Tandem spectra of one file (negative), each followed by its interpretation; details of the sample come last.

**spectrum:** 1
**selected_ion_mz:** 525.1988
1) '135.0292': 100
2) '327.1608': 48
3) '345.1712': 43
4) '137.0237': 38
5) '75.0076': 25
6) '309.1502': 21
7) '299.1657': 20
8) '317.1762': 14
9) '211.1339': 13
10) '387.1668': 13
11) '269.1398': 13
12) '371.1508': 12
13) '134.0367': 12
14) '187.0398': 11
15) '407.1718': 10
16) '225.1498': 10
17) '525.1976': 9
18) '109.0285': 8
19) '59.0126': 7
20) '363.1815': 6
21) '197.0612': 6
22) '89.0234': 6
Tentative formulas, best first: C26H29N4O8-, score 0.49. Collision energy 27.5.

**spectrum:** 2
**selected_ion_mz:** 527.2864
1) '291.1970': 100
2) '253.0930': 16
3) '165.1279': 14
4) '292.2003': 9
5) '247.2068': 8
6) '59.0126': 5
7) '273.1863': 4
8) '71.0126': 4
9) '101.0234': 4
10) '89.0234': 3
Likely formula C27H44O10 ([M-H]-, ion C27H43O10-). Class: Fatty Acyls. Estimated probability 0.86. Collision energy 27.5.
Fragment ions: m/z 165.1279 C11H17O-; m/z 247.2068 C17H27O-; m/z 253.0930 C9H17O8-; m/z 273.1863 C18H25O2-; m/z 291.1970 C18H27O3-

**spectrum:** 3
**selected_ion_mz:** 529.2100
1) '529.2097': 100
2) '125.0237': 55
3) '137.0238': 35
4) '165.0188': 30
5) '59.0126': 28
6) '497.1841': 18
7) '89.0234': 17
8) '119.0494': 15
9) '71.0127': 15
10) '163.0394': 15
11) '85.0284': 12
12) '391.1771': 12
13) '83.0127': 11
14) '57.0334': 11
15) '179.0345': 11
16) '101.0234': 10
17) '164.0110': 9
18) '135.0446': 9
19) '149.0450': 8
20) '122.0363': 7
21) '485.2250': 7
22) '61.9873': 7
Precursor loses CH4O to 497.1841. Small ions: 122.0363 C5H4N3O-. Collision energy 27.5.

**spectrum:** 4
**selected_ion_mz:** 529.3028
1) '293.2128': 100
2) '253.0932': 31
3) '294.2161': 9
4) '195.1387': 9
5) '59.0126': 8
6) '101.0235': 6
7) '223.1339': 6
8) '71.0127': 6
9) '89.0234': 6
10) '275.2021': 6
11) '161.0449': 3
A weak lead: MGMG 18:3;O, C27H46O10, [M-H]-. Estimated probability 0.59. Collision energy 27.5.
Fragment ions: m/z 195.1387 C12H19O2-; m/z 223.1339 C13H19O3-; m/z 253.0932 C9H17O8-; m/z 275.2021 C18H27O2-; m/z 293.2128 C18H29O3-

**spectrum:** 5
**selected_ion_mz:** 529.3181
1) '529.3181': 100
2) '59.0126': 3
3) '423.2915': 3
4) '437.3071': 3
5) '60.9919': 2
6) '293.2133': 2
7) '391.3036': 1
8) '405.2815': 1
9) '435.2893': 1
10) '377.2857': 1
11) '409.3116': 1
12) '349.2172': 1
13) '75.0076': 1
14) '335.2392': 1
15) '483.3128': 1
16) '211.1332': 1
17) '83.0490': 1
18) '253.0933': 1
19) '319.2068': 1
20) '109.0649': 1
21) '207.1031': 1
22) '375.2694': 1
Precursor loses CH2O2 to 483.3128. Tentative formulas, best first: C32H41N4O3-, score 0.59. If C32H41N4O3-: main product ions: 483.3128 C31H39N4O-, 423.2915 C28H39O3-, 405.2815 C28H37O2-, 377.2857 C27H37O-, 375.2694 C27H35O-, 349.2172 C24H29O2-, 335.2392 C24H31O-, 319.2068 C23H27O-, 293.2133 C18H29O3-, 211.1332 C12H19O3-, 207.1031 C12H15O3-. Collision energy 27.5.

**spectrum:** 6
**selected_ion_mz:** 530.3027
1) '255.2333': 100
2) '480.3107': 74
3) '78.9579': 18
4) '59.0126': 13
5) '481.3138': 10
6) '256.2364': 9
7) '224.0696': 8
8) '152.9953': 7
Likely the lipid LPC 16:0 (C24H50NO7P, [M+Cl]-). Collision energy 27.5.

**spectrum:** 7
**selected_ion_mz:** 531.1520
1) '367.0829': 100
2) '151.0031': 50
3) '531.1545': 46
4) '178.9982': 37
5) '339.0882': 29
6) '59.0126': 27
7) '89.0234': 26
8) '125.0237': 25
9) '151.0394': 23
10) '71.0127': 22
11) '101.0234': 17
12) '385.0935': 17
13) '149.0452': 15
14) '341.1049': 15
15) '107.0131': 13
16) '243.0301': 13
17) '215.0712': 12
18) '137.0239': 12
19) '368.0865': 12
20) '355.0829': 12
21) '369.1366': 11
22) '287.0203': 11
Precursor loses C6H10O4 to 385.0935. Collision energy 27.5.

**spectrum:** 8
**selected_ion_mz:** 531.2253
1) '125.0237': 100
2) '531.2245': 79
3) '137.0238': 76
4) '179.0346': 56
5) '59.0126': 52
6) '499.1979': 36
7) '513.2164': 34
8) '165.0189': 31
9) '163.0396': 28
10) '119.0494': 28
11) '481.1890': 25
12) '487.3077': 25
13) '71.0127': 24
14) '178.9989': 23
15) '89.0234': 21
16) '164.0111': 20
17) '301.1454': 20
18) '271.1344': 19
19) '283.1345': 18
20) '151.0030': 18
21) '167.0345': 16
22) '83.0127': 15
Ion formula probably C29H31N4O6-. Estimated probability 0.55. Collision energy 27.5.
Fragment ions: m/z 119.0494 C8H7O-; m/z 125.0237 C6H5O3-; m/z 137.0238 C7H5O3-; m/z 163.0396 C9H7O3-; m/z 165.0189 C8H5O4-; m/z 167.0345 C8H7O4-; m/z 179.0346 C9H7O4-; m/z 271.1344 C17H19O3-; m/z 283.1345 C18H19O3-; m/z 481.1890 C28H25N4O4- (CH6O2 lost); m/z 499.1979 C28H27N4O5- (CH4O lost); m/z 513.2164 C29H29N4O5- (H2O lost); m/z 531.2245 C29H31N4O6- (precursor)

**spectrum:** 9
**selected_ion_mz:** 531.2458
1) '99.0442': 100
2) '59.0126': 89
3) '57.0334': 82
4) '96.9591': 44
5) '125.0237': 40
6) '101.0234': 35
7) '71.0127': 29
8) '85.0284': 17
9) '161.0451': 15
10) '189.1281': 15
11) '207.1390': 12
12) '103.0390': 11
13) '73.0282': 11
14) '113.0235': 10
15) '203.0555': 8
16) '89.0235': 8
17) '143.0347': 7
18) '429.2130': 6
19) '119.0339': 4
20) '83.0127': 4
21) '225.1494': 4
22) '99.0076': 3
Tentative formulas, best first: C26H35N4O8-, score 0.14. Collision energy 27.5.

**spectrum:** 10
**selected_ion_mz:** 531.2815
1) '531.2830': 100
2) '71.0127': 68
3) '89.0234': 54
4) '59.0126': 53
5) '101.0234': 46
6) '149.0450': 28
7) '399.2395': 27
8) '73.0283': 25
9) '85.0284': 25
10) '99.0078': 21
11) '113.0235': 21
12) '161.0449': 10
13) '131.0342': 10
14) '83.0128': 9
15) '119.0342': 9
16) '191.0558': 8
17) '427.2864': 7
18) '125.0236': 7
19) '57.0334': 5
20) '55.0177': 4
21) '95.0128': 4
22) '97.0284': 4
Precursor loses C5H8O4 to 399.2395. Tentative formulas, best first: C27H39N4O7-, score 0.12. Collision energy 27.5.

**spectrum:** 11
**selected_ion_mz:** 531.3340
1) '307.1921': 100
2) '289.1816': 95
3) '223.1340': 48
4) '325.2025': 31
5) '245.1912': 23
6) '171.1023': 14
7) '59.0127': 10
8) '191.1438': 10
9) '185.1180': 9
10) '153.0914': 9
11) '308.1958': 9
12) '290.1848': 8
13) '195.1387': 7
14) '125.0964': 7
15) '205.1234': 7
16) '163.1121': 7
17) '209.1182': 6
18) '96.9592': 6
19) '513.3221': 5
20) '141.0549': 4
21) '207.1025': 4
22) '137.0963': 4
Likely formula C31H48O7 ([M-H]-, ion C31H47O7-). Estimated probability 0.90. Collision energy 27.5.
Fragment ions: m/z 125.0964 C8H13O-; m/z 141.0549 C7H9O3-; m/z 153.0914 C9H13O2-; m/z 163.1121 C11H15O-; m/z 171.1023 C9H15O3-; m/z 185.1180 C10H17O3-; m/z 191.1438 C13H19O-; m/z 195.1387 C12H19O2-; m/z 205.1234 C13H17O2-; m/z 209.1182 C12H17O3-; m/z 223.1340 C13H19O3-; m/z 245.1912 C17H25O-; m/z 289.1816 C18H25O3-; m/z 307.1921 C18H27O4-; m/z 325.2025 C18H29O5-; m/z 513.3221 C31H45O6- (H2O lost)

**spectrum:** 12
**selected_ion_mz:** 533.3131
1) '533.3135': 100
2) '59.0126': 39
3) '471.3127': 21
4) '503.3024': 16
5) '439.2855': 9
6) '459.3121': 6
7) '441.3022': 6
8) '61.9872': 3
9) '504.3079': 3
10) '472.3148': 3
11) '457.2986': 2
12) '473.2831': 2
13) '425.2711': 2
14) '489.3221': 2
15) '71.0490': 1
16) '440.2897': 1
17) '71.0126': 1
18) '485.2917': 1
Likely formula C30H46O8 ([M-H]-, ion C30H45O8-). Estimated probability 0.97. Collision energy 27.5.
Fragment ions: m/z 425.2711 C27H37O4-; m/z 439.2855 C28H39O4- (C2H6O4 lost); m/z 441.3022 C28H41O4- (C2H4O4 lost); m/z 459.3121 C28H43O5- (C2H2O3 lost); m/z 471.3127 C29H43O5- (CH2O3 lost); m/z 489.3221 C29H45O6- (CO2 lost); m/z 503.3024 C29H43O7- (CH2O lost); m/z 533.3135 C30H45O8- (precursor)

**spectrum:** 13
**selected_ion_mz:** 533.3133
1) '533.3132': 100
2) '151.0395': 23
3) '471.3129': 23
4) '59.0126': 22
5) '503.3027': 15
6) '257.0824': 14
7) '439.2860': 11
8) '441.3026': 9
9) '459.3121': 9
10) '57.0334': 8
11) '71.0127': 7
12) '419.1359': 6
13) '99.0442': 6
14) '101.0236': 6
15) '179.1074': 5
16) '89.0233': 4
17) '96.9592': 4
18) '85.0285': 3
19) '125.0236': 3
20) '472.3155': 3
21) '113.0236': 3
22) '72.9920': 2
Ion formula probably C31H41N4O4-. Estimated probability 0.57. Collision energy 27.5.
Fragment ions: m/z 101.0236 C4H5O3-; m/z 113.0236 C5H5O3-; m/z 125.0236 C6H5O3-; m/z 151.0395 C8H7O3-; m/z 179.1074 C11H15O2-; m/z 257.0824 C15H13O4-; m/z 459.3121 C29H39N4O- (C2H2O3 lost); m/z 471.3129 C30H39N4O- (CH2O3 lost); m/z 503.3027 C30H39N4O3- (CH2O lost); m/z 533.3132 C31H41N4O4- (precursor)

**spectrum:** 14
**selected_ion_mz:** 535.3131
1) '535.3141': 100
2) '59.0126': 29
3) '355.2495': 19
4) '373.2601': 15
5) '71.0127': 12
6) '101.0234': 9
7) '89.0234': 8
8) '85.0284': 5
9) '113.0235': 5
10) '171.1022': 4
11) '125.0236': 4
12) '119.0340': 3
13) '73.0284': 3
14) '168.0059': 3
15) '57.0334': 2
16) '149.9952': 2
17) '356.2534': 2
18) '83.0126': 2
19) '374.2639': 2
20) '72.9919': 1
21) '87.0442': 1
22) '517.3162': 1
Precursor loses C6H10O5 to 373.2601, C6H12O6 to 355.2495. Collision energy 27.5.

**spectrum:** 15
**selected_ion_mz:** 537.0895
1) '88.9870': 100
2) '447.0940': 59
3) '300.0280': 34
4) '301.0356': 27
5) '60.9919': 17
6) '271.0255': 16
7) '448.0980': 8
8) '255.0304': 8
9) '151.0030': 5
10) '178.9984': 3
Ion formula probably C23H21O15-. Class: Flavonoids. Estimated probability 0.79. Collision energy 27.5.
Fragment ions: m/z 300.0280 C15H8O7-•; m/z 301.0356 C15H9O7-; m/z 447.0940 C21H19O11- (C2H2O4 lost)

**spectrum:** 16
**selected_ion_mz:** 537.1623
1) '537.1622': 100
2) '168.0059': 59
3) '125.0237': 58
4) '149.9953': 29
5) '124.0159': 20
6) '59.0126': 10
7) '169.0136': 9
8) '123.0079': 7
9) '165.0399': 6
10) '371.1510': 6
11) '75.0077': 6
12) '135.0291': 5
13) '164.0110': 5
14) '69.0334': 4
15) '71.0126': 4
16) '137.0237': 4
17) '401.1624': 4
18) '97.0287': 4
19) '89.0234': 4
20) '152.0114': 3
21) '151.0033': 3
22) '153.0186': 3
Likely formula C25H30O13 ([M-H]-, ion C25H29O13-). Estimated probability 0.77. Collision energy 27.5.
Fragment ions: m/z 97.0287 C5H5O2-; m/z 124.0159 C6H4O3-•; m/z 125.0237 C6H5O3-; m/z 135.0291 C4H7O5-; m/z 137.0237 C7H5O3-; m/z 153.0186 C7H5O4-; m/z 165.0399 C5H9O6-; m/z 168.0059 C7H4O5-•; m/z 169.0136 C7H5O5-; m/z 371.1510 C21H23O6-; m/z 537.1622 C25H29O13- (precursor)

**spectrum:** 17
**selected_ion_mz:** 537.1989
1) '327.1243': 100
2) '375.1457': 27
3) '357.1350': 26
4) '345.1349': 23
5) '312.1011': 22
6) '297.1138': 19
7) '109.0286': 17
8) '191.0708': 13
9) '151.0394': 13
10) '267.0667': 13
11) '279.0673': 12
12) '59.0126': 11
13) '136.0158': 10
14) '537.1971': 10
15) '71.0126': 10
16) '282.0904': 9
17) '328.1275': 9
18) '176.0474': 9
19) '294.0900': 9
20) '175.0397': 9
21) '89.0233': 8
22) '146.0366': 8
[M-H]- of C26H34O12; a weak lead is COc1cc(C2OCC(C(O)c3ccc(OC4OC(CO)C(O)C(O)C4O)c(OC)c3)C2CO)ccc1O or something close to it. Class: Lignan glycosides. Estimated probability 0.52. Collision energy 27.5.
Fragment ions: m/z 136.0158 C7H4O3-•; m/z 151.0394 C8H7O3-; m/z 175.0397 C10H7O3-; m/z 191.0708 C11H11O3-; m/z 267.0667 C16H11O4-; m/z 279.0673 C17H11O4-; m/z 297.1138 C18H17O4-; m/z 312.1011 C18H16O5-•; m/z 327.1243 C19H19O5-; m/z 345.1349 C19H21O6-; m/z 357.1350 C20H21O6-; m/z 375.1457 C20H23O7-; m/z 537.1971 C26H33O12- (precursor)
Candidates for C26H34O12 [M-H]-, with the chance of each: COc1cc(C(O)C2COC(c3ccc(OC4OC(CO)C(O)C(O)C4O)c(OC)c3)C2CO)ccc1O, p=0.30; COc1cc(C2OCC(C(O)c3ccc(OC4OC(CO)C(O)C(O)C4O)c(OC)c3)C2CO)ccc1O, p=0.15; olivil 4-O-glucopyranoside, COc1cc(CC2(O)COC(c3ccc(OC4OC(CO)C(O)C(O)C4O)c(OC)c3)C2CO)ccc1O, p=0.03; something else, p=0.52

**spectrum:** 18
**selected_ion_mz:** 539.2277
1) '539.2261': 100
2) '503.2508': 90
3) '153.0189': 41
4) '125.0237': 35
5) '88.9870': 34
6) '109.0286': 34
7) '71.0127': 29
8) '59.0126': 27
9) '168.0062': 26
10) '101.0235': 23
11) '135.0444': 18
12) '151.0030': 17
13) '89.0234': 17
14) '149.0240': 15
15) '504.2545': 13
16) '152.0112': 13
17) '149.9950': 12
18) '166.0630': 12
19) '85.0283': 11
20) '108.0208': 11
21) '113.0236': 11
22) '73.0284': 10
Precursor loses HCl to 503.2508. Small ions: 108.0208 C4H2N3O-. Collision energy 27.5.

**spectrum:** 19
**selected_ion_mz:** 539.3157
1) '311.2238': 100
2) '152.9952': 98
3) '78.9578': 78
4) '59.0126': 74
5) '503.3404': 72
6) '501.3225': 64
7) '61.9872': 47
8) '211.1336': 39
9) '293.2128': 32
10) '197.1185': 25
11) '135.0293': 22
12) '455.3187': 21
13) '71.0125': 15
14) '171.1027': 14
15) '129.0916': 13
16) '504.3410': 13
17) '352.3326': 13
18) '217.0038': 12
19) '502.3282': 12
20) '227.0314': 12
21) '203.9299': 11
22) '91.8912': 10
Precursor loses HCl to 503.3404. Small ions: 171.1027 C9H15O3-. Collision energy 27.5.

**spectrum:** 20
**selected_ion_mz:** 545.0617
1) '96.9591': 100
Reads as inorganic or metal-containing ion. Estimated probability 0.80. Collision energy 27.5.

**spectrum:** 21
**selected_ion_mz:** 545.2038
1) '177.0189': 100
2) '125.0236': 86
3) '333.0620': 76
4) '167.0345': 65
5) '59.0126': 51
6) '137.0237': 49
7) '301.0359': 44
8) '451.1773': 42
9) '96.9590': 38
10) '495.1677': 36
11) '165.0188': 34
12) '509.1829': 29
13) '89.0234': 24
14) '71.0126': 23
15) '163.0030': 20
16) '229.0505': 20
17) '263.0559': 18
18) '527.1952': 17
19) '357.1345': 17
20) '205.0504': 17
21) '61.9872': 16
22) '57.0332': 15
Precursor loses H2O to 527.1952, 2 H2O to 509.1829. Tentative formulas, best first: C29H29N4O7-, score 0.45. Collision energy 27.5.

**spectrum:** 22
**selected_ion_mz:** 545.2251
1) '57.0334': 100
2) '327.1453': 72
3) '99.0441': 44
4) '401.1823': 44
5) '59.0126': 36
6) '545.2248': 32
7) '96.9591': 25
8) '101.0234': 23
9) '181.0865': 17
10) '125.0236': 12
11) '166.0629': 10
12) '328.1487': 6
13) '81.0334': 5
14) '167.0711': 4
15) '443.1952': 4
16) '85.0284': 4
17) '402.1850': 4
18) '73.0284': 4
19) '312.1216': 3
Tentative formulas, best first: C26H33N4O9-, score 0.10. Collision energy 27.5.
